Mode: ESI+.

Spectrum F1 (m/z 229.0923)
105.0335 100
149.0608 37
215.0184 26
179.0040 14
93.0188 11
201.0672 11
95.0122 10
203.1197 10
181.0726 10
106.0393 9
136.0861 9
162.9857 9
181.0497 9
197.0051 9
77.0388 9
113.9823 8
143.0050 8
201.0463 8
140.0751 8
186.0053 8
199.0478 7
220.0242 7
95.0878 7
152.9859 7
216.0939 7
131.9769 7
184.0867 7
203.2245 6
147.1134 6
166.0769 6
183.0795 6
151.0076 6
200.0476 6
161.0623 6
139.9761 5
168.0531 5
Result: Fragments with one fitting formula: 95.0122 C5H3O2+. No confident formula. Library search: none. Retention time: 78 s.

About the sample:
Species: Homo sapiens
MS platform: maXis
Study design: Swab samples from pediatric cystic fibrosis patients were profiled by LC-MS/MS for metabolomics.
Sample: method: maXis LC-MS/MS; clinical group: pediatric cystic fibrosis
Project: Pediatric CF samples
MassIVE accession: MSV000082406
